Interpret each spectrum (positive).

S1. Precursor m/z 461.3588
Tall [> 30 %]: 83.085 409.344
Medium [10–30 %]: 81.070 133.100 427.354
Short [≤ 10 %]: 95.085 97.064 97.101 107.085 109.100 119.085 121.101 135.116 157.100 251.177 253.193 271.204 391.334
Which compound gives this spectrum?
The ion is C29H49O4+. Elutes at 5.5 min.

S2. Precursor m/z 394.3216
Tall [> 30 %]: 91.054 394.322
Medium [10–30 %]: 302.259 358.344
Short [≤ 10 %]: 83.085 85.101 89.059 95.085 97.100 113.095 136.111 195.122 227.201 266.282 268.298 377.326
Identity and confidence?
Ion formula probably C25H45ClN+. Likely class: Benzene and substituted derivatives. Elutes at 5.3 min.
Peak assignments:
  394.322: C25H45ClN+ (precursor)
  358.344: C25H44N+ (loss of HCl)
  302.259: C18H37ClN+ (loss of C7H8)
  268.298: C18H38N+
  266.282: C18H36N+
  91.054: C7H7+
  85.101: C6H13+

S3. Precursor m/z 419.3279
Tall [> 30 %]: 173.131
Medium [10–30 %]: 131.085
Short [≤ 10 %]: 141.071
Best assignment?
C30H43O+; most likely C30H42O as [M+H]+. No structure assigned. Elutes at 5.4 min.
Peak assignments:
  173.131: C13H17+
  131.085: C10H11+
Structure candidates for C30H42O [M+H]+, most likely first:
  CC=C(C)c1ccc(C(C)(CC)COCC(C)(CC)c2ccc(C(C)=CC)cc2)cc1 (0.35)
  CC1=C(C=CC2=CC=C(C=O)C(C)(C=CC3=C(C)CCCC3(C)C)C2)C(C)(C)CCC1 (0.12)
  something else (0.53)

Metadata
Organism: Cucumis melo
Mass spectrometer: Q Exactive
Treatment: water control
Material: seed radicle
Project: Bacterized roots 3 (missing samples)
Accession: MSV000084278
